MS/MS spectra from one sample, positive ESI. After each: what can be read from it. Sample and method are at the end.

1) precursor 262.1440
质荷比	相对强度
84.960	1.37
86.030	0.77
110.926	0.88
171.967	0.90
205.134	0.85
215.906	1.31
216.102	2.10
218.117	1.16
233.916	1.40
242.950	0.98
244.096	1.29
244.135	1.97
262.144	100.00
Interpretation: Best ion formula, uncertain: C15H20NO3+. RT = 0.7 min

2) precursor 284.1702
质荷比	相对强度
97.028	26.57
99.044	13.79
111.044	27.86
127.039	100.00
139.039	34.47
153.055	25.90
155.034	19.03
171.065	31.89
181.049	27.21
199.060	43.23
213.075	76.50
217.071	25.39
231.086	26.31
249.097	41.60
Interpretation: Fragments with one fitting formula: 99.044 C5H7O2+. No confident formula. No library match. RT = 0.9 min

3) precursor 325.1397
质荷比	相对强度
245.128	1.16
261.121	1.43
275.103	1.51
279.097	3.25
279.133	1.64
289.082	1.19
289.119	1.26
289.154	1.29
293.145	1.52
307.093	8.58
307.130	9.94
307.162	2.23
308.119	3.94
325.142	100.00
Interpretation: Precursor loses H2O to 307.130, 2 H2O to 289.119, CH2O2 to 279.133, C2H6O to 279.097. No confident formula. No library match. RT = 1.0 min

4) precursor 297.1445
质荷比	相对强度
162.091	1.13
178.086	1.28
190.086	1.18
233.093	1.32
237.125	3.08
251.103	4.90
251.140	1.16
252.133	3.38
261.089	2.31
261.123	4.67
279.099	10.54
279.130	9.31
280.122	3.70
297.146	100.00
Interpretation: Best ion formula, uncertain: C14H21N2O5+. Another ion of the same compound would help confirm this. RT = 1.3 min

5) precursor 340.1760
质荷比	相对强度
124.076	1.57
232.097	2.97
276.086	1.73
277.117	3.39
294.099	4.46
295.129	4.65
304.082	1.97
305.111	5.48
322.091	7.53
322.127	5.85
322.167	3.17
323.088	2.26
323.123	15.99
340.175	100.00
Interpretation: Best ion formula, uncertain: C17H26NO6+. Another ion of the same compound would help confirm this. RT = 1.7 min

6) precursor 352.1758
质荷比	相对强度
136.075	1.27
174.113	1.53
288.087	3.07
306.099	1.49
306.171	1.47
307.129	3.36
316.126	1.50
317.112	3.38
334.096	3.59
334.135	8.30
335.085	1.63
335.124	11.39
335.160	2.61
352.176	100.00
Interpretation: The ion is C18H26NO6+. A better scan would help confirm this. RT = 1.7 min

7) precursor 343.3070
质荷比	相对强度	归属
83.086	2.11	C6H11+
100.112	37.11	C6H14N+
209.165	15.58
227.175	7.16	C12H23N2O2+
308.114	1.82
325.296	1.88	C18H37N4O+
326.088	1.97
326.125	2.98
343.307	100.00	precursor
Interpretation: Tentatively N,N'-bis(6-aminohexyl)hexanediamide, NCCCCCCNC(=O)CCCCC(=O)NCCCCCCN or a related isomer (C18H38N4O2, [M+H]+). A better scan would help confirm this. RT = 1.9 min.
Ranked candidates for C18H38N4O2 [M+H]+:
  31% N,N'-bis(6-aminohexyl)hexanediamide, NCCCCCCNC(=O)CCCCC(=O)NCCCCCCN
  69% none of these

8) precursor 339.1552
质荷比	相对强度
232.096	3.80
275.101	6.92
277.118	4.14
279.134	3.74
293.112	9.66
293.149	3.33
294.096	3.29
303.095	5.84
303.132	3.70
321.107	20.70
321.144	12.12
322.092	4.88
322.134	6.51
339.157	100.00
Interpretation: The ion is C16H23N2O6+. A better scan would help confirm this. RT = 2.1 min

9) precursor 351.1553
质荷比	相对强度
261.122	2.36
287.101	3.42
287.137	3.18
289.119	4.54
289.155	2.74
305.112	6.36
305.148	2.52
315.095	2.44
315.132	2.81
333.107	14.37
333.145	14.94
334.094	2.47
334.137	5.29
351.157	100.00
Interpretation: Best ion formula, uncertain: C17H23N2O6+. RT = 2.1 min

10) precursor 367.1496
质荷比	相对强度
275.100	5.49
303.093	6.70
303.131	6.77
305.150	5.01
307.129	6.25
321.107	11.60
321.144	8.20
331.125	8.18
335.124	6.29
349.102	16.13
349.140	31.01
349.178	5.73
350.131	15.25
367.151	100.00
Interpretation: Precursor loses H2O to 349.140, CH4O to 335.124, CH2O2 to 321.144, C2H6O to 321.107. No confident formula. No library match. RT = 2.2 min

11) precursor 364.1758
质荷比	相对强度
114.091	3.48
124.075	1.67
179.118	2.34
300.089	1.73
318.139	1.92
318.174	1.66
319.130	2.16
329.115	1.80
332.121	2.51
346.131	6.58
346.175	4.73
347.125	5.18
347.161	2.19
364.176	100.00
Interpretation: Fragments with one fitting formula: 124.075 C7H10NO+, 114.091 C6H12NO+. No confident formula. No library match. RT = 2.7 min

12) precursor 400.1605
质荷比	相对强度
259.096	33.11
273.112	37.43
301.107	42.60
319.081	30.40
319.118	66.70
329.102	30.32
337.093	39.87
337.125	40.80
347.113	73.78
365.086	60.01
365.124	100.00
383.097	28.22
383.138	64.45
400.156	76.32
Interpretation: Precursor loses H2O + NH3 to 365.124. Candidate ion formulas, none certain: C18H26NO9+ (62% of fragment height). Assuming C18H26NO9+: peaks explained: 365.124 C18H21O8+, 347.113 C18H19O7+, 337.093 C16H17O8+, 329.102 C18H17O6+, 319.118 C17H19O6+, 319.081 C16H15O7+, 301.107 C17H17O5+, 273.112 C16H17O4+, 259.096 C15H15O4+. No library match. RT = 2.8 min

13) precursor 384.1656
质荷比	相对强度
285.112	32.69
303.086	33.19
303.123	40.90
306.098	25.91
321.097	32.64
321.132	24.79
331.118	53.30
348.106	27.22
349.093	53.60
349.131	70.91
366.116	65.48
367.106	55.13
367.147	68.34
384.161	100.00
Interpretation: No confident formula. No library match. RT = 2.8 min

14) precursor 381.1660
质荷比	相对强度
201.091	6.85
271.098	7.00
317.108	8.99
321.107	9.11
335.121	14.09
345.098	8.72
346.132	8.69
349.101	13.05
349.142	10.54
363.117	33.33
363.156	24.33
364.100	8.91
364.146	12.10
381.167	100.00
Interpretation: Precursor loses H2O to 363.156. No confident formula. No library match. RT = 2.9 min

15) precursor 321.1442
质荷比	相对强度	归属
219.113	2.73	C12H15N2O2+
259.144	3.05	C15H19N2O2+
261.087	2.17	C13H13N2O4+
261.124	4.03	C14H17N2O3+
275.101	3.95
275.137	4.56
277.118	2.09	C14H17N2O4+
277.155	3.18	C15H21N2O3+
289.119	5.53	C15H17N2O4+
303.096	6.26
303.133	15.05	C16H19N2O4+
303.170	2.15
304.120	2.66
321.145	100.00	precursor
Interpretation: The ion is C16H21N2O5+. A better scan would help confirm this. RT = 3.0 min.
Ranked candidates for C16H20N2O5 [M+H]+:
  9% COCCNC(=O)c1onc(-c2ccc(OC)cc2)c1C(C)O
  3% COCCNC(=O)c1c(-c2ccc(OC)cc2)noc1C(C)O
  88% none of these

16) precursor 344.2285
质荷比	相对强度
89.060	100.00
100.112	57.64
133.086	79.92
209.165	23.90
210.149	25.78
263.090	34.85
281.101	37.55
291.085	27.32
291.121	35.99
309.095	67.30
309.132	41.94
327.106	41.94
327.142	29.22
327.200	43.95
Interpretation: The ion is C14H34NO8+. RT = 3.3 min

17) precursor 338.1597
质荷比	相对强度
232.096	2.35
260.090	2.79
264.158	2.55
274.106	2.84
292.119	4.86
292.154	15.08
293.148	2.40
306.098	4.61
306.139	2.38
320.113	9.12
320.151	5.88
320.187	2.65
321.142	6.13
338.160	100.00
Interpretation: Best ion formula, uncertain: C17H24NO6+. A better scan would help confirm this. RT = 3.3 min

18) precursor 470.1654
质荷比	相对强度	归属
241.087	26.12	C15H13O3+
329.103	32.96	C18H17O6+
343.117	28.30	C19H19O6+
357.097	31.40	C19H17O7+
371.109	27.22
375.106	35.77	C19H19O8+
389.121	69.82
407.135	41.89	C20H23O9+
417.108	46.24
417.156	43.26
435.125	100.00
452.159	29.44
453.138	73.93	C21H25O11+
470.162	40.19	precursor
Interpretation: Best ion formula, uncertain: C21H28NO11+. RT = 3.6 min

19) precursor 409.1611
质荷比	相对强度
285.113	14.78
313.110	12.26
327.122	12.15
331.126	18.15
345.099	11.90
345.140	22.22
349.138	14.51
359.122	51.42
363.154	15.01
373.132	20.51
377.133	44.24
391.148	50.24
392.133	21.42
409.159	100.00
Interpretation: Precursor loses NH3 to 392.133. No confident formula. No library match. RT = 3.6 min

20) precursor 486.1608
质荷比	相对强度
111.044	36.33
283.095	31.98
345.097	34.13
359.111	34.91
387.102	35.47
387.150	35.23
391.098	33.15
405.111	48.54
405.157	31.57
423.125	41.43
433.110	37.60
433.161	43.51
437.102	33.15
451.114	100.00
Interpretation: The ion is C21H28NO12+. A better scan would help confirm this. RT = 3.6 min

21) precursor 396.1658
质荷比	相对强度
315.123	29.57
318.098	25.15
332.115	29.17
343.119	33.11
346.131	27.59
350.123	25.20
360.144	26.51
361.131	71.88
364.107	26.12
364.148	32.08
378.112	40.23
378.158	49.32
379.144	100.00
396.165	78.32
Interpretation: The ion is C19H26NO8+. A better scan would help confirm this. RT = 3.6 min

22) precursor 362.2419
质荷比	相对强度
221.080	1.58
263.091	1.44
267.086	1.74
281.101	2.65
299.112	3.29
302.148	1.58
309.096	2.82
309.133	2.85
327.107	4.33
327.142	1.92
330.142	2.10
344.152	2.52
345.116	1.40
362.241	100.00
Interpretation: Best ion formula, uncertain: C18H33N3NaO3+. Another ion of the same compound would help confirm this. RT = 3.8 min

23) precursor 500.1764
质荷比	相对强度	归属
189.091	24.89	C12H13O2+
269.117	27.66	C17H17O3+
283.096	25.49
341.101	25.15	C19H17O6+
359.115	26.25
373.128	33.91	C20H21O7+
387.107	36.72	C20H19O8+
401.121	33.57	C21H21O8+
405.119	30.71	C20H21O9+
419.131	45.09
433.115	31.18	C21H21O10+
447.120	66.80
465.135	100.00
483.148	40.45	C22H27O12+
Interpretation: Likely formula C22H26O12 ([M+NH4]+, ion C22H30NO12+). RT = 3.8 min

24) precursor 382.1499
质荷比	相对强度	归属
284.186	53.43
301.143	40.06
304.118	44.01	C16H18NO5+
319.119	45.70	C17H19O6+
322.130	38.50
329.139	44.91
332.113	34.01	C17H18NO6+
347.113	69.92	C18H19O7+
347.150	75.19
350.124	57.17	C17H20NO7+
364.139	87.87	C18H22NO7+
365.126	100.00
365.164	44.63
382.151	99.93	precursor
Interpretation: Best ion formula, uncertain: C18H24NO8+. RT = 3.8 min

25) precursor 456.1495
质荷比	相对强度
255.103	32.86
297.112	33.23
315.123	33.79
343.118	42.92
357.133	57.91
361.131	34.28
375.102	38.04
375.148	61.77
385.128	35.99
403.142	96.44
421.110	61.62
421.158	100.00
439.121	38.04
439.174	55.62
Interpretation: Best ion formula, uncertain: C20H26NO11+. RT = 3.8 min

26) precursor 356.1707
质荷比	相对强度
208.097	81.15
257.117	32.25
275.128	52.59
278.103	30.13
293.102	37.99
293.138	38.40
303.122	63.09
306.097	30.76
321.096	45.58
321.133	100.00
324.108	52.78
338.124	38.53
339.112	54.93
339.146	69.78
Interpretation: Precursor loses H2O + NH3 to 321.133. No confident formula. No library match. RT = 4.1 min

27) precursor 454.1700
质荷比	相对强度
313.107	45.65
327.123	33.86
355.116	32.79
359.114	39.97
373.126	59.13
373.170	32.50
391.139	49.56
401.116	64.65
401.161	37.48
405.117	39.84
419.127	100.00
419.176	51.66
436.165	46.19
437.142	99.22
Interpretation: Best ion formula, uncertain: C21H28NO10+. Another ion of the same compound would help confirm this. RT = 4.3 min

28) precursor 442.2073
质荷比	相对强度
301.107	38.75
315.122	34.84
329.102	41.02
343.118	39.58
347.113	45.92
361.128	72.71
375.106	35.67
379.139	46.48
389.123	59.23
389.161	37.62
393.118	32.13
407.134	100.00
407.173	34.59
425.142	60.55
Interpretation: Likely formula C21H28O9 ([M+NH4]+, ion C21H32NO9+). RT = 4.4 min

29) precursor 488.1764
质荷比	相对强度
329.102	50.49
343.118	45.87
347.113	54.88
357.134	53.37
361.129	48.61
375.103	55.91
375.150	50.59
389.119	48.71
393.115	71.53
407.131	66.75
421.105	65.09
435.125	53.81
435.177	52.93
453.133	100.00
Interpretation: The ion is C21H30NO12+. RT = 4.5 min

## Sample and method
Source given for the study: environmental samples
MS platform: Q Exactive
Sample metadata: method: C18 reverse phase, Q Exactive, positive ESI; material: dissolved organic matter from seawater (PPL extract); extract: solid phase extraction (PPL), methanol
Project: Lab ETNP 2017 and 2018
Tags: DOM, marine metabolomes
